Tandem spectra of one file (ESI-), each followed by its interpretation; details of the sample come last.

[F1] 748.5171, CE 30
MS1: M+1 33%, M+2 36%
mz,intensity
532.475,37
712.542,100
Ion formula probably C40H75ClNO9-. Another ion of the same compound would help confirm this. RT 615 s.

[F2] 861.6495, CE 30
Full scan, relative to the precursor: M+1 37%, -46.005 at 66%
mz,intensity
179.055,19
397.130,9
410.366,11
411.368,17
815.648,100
Composition C47H90NO12-; not identified further. The selected precursor is its M+1 isotope peak. RT 616 s.

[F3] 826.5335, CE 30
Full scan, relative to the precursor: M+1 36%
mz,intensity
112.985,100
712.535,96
Ion formula probably C42H77NNaO13-. Another ion of the same compound would help confirm this. RT 618 s.
Assigned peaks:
m/z 112.985 C2H2NaO4-

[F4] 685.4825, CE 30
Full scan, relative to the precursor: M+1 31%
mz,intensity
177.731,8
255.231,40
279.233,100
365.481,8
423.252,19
CCCCCC=CCC=CCCCCCCCC(=O)OC(COC(=O)CCCCCCCCCCCCCCC)COP(=O)(O)OC or a close isomer (C38H71O8P, [M-H]-). Likely class: Glycerophospholipids. RT 620 s.
Assigned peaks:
m/z 423.252 C20H40O7P-
m/z 279.233 C18H31O2-
Possible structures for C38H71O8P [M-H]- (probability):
CCCCCC=CCC=CCCCCCCCC(=O)OC(COC(=O)CCCCCCCCCCCCCCC)COP(=O)(O)OC: 16%
CCCCCCCC=CCCCCCCCC(=O)OCC(COP(=O)(O)OC)OC(=O)CCCCCCCC=CCCCCCCC: 5%
CCCCCCC=CCC=CCCCCCCCC(=O)OC(COC(=O)CCCCCCCCCCCCCC)COP(=O)(O)OC: 4%
CCCCCC=CCC=CCCCCCCCC(=O)OCC(COP(=O)(O)OC)OC(=O)CCCCCCCCCCCCCCC (in silico): 3%
other: 72%

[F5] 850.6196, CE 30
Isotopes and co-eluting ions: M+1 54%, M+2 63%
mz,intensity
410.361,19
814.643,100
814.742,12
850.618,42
Tentatively the lipid HexCer 40:1;O4 (C46H89NO10, [M+Cl]-). Another ion of the same compound would help confirm this. RT 620 s.
Assigned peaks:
m/z 850.618 C46H89ClNO10- (precursor)
m/z 814.643 C46H88NO10-

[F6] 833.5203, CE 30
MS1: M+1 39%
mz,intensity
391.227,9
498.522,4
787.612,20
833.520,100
Composition C43H78O13P-; not identified further. This scan alone may not settle the call. RT 621 s.

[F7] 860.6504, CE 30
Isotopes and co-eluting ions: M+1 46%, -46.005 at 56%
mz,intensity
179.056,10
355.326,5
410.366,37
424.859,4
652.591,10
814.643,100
Composition C47H90NO12-; not identified further. Likely class: Sphingolipids. This scan alone may not settle the call. RT 621 s.
Assigned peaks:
m/z 814.643 C46H88NO10-
m/z 179.056 C6H11O6-

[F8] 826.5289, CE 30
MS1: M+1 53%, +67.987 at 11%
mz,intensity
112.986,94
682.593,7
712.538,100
Ion formula probably C42H77NNaO13-. Another ion of the same compound would help confirm this. RT 621 s.
Assigned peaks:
m/z 712.538 C40H74NO9-
m/z 112.986 C2H2NaO4-

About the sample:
Species: Ipomoea batatas
Acquired on: Shimadzu LCMS-9030
Preparation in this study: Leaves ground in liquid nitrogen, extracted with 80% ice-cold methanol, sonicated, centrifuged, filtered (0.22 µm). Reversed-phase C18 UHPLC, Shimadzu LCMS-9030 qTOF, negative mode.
This injection: material: leaves; extract: 80% methanol; method: reversed-phase C18, negative mode, Shimadzu LCMS-9030 qTOF; strain: Blesbok
Dataset: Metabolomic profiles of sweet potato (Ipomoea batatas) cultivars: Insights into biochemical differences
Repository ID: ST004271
